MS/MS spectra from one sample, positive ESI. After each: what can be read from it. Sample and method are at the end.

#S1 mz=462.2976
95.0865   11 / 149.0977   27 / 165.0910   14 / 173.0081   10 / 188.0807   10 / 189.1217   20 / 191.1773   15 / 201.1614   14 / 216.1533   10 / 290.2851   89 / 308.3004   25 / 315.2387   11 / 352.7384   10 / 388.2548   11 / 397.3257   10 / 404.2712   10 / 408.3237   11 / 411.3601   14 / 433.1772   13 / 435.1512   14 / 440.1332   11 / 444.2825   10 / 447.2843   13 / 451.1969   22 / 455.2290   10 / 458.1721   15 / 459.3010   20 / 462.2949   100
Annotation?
Low-mass fragments fit 173.0081 C6H5O6+. RT = 347 s

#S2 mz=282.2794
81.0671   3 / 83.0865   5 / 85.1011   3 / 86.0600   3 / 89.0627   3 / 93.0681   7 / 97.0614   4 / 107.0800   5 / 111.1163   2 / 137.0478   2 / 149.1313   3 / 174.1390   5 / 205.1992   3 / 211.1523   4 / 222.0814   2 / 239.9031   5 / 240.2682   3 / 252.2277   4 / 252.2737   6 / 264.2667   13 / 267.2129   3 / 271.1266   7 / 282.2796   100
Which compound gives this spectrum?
The ion is C18H36NO+. May be an in-source fragment. RT = 347 s

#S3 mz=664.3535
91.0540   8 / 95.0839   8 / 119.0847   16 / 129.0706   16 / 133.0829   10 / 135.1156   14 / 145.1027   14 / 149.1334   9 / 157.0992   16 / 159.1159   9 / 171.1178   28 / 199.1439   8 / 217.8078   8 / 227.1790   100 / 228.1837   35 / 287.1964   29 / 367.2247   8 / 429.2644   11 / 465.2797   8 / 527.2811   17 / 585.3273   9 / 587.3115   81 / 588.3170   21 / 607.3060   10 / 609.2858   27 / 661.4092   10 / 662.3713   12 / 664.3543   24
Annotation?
Ion formula probably C31H54NO14+. This ion alone may not settle the call. RT = 346 s

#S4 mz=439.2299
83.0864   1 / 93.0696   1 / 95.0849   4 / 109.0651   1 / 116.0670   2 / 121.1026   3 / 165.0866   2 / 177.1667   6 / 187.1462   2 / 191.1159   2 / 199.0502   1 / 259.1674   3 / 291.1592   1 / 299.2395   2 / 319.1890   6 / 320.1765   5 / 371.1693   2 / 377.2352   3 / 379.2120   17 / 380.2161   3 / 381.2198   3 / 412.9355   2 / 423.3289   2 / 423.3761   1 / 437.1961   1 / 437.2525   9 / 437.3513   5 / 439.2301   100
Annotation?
Ion formula probably C21H36NaO8+. This scan alone may not settle the call. RT = 345 s

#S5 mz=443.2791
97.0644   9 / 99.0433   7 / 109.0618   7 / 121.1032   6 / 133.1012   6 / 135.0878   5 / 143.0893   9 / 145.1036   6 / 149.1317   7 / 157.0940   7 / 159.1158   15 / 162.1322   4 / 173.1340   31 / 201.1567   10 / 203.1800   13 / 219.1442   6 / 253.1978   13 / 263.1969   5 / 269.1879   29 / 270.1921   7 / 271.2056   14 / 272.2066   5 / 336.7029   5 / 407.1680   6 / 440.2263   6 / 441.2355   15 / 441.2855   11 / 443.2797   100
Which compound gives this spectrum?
Ion formula probably C27H39O5+. RT = 346 s

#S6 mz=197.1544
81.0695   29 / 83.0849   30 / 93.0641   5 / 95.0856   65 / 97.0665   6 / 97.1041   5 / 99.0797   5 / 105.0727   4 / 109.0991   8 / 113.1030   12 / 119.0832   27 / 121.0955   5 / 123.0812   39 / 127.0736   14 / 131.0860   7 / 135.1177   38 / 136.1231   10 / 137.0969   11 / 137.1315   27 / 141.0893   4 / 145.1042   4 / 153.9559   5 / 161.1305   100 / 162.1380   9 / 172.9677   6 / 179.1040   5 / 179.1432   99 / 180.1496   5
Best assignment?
The ion is C12H21O2+. Confidence 1.00. RT = 344 s.
Assigned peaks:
  81.0695 = C6H9+
  83.0849 = C6H11+
  95.0856 = C7H11+
  99.0797 = C6H11O+
  123.0812 = C8H11O+
  131.0860 = C10H11+
  135.1177 = C10H15+
  137.0969 = C9H13O+
  179.1432 = C12H19O+

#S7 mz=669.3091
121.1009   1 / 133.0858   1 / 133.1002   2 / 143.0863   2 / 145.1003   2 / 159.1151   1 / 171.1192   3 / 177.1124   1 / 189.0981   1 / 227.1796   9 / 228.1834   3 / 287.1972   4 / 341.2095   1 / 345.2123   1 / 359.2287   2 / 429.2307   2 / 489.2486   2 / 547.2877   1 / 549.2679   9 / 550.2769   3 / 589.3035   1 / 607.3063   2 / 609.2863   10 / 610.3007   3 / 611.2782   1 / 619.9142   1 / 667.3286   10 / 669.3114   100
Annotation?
Ion formula probably C31H50NaO14+. Confidence 0.71. RT = 345 s.
Assigned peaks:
  121.1009 = C9H13+
  133.0858 = C6H13O3+
  143.0863 = C11H11+
  145.1003 = C11H13+
  177.1124 = C8H17O4+
  227.1796 = C17H23+
  287.1972 = C17H28NaO2+
  341.2095 = C20H30NaO3+
  547.2877 = C28H44NaO9+
  609.2863 = C29H46NaO12+
  610.3007 = C31H46O12+•
  669.3114 = C31H50NaO14+ (precursor)

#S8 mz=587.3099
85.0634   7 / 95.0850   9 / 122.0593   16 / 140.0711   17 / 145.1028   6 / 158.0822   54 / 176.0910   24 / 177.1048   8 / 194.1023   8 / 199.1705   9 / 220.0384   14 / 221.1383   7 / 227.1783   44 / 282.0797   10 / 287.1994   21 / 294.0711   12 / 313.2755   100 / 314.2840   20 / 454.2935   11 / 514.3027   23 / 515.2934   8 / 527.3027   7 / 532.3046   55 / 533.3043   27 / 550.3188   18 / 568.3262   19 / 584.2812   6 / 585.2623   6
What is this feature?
Low-mass fragments fit 140.0711 C7H10NO2+, 95.0850 C7H11+. RT = 345 s

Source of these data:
Species: Homo sapiens
Mass spectrometer: maXis impact HD
Extract: 90% ethanol-water
Material: stool (fecal swab)
Method: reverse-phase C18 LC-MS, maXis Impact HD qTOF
Dataset: American Gut Phase 1 - Metabolomics
